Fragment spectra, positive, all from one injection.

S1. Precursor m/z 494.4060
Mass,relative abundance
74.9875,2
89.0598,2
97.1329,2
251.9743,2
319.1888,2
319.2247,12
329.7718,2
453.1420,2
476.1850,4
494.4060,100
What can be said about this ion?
By mass alone: 89.0598 C4H9O2+. Possible markers: 89.0598 (polyethylene glycol unit). Formula: undetermined. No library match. CE 20.

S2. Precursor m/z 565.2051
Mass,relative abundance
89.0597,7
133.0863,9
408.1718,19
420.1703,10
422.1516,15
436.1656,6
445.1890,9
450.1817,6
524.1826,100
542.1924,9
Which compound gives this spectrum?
By mass alone: 133.0863 C6H13O3+, 89.0597 C4H9O2+. Formula: undetermined. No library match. CE 20.

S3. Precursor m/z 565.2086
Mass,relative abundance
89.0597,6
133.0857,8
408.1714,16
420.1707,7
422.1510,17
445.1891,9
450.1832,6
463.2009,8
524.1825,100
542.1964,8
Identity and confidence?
By mass alone: 133.0857 C6H13O3+, 89.0597 C4H9O2+. Tentative formulas, best first: C32H29N4O6+, score 0.10. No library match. CE 20.

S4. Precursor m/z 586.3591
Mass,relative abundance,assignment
179.0624,4,
181.1225,4,C11H17O2+
184.8640,4,
255.1154,4,
339.2679,9,
357.2794,100,C24H37O2+
375.2903,10,C24H39O3+
390.1908,4,
466.6899,4,
482.4234,4,
Annotation?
Likely CC(CCC(=O)O)C1CCC2C3C(O)CC4CC(OC5OC(C(=O)O)C(O)C(O)C5O)CCC4(C)C3CCC12C or a close isomer (C30H48O10, [M+NH4]+). Class: Steroids and steroid derivatives. This scan alone may not settle the call. CE 20.
Possible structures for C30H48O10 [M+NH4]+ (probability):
  0.11 CC(CCC(=O)O)C1CCC2C3C(O)CC4CC(OC5OC(C(=O)O)C(O)C(O)C5O)CCC4(C)C3CCC12C
  0.10 chenodeoxycholoyl-24-O-(beta-glucuronate), CC(CCC(=O)OC1OC(C(=O)O)C(O)C(O)C1O)C1CCC2C3C(O)CC4CC(O)CCC4(C)C3CCC12C
  0.05 deoxycholic acid 3-glucuronide, CC(CCC(=O)O)C1CCC2C3CCC4CC(OC5OC(C(=O)O)C(O)C(O)C5O)CCC4(C)C3CC(O)C12C
  0.04 hyodeoxycholate 6-O-(beta-glucuronate), CC(CCC(=O)O)C1CCC2C3CC(OC4OC(C(=O)O)C(O)C(O)C4O)C4CC(O)CCC4(C)C3CCC12C
  0.70 none of these

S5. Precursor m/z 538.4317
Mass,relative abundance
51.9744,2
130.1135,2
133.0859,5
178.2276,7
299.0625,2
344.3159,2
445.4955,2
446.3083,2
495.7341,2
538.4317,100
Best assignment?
By mass alone: 133.0859 C6H13O3+. Possible markers: 133.0859 (polyethylene glycol unit). Formula: undetermined. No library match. CE 20.

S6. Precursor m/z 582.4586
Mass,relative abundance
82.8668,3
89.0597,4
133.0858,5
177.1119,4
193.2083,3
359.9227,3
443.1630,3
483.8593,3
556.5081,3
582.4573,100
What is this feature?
Tentative composition C30H64NO9+. This spectrum alone may not be enough to confirm it. CE 20.

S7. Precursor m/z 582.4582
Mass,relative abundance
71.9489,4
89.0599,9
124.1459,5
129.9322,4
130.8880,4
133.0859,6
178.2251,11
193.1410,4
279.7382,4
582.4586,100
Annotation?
Tentative composition C30H64NO9+. This spectrum alone may not be enough to confirm it. CE 20.

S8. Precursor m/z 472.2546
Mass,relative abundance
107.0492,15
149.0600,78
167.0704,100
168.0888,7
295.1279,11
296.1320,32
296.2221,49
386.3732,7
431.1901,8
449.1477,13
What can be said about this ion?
Neutral losses: C6H8O6 to 296.2221. By mass alone: 107.0492 C7H7O+. Formula: undetermined. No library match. CE 20.

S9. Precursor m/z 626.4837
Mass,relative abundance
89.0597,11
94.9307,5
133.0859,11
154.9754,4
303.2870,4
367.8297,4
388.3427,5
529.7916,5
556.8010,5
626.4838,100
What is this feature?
By mass alone: 133.0859 C6H13O3+, 89.0597 C4H9O2+. Possible markers: 133.0859 (polyethylene glycol unit), 89.0597 (polyethylene glycol unit). Formula: undetermined. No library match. CE 20.

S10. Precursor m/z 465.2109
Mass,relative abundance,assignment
77.0328,2,
131.8897,2,
251.8989,3,
269.9094,3,
289.1780,100,C16H26NaO3+
417.1285,2,
445.1904,2,
465.2097,6,precursor
What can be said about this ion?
Tentative composition C22H34NaO9+. This scan alone may not settle the call. CE 20.

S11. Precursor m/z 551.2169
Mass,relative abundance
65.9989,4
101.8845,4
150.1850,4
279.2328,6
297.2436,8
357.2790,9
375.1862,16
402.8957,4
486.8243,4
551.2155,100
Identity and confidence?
Tentative composition C31H32N2NaO6+. This scan alone may not settle the call. CE 20.

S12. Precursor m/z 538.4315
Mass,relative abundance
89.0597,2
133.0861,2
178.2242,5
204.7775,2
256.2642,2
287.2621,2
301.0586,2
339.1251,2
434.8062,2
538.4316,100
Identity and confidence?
By mass alone: 133.0861 C6H13O3+, 89.0597 C4H9O2+. Possible markers: 133.0861 (polyethylene glycol unit), 89.0597 (polyethylene glycol unit). Formula: undetermined. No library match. CE 20.

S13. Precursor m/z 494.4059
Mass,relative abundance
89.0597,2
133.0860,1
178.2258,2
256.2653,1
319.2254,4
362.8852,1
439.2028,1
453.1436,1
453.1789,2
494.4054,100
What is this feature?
By mass alone: 133.0860 C6H13O3+, 89.0597 C4H9O2+. Possible markers: 133.0860 (polyethylene glycol unit), 89.0597 (polyethylene glycol unit). Formula: undetermined. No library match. CE 20.

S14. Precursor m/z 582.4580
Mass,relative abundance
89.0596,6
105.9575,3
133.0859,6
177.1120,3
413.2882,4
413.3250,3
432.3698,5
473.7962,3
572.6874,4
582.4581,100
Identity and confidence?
Tentative composition C30H64NO9+. This spectrum alone may not be enough to confirm it. CE 20.

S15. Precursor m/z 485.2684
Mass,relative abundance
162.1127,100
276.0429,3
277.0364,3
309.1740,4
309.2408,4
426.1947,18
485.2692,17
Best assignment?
Neutral losses: C3H9N to 426.1947. By mass alone: 162.1127 C7H16NO3+. Formula: undetermined. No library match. CE 20.

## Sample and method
Study organism: Homo sapiens
Project: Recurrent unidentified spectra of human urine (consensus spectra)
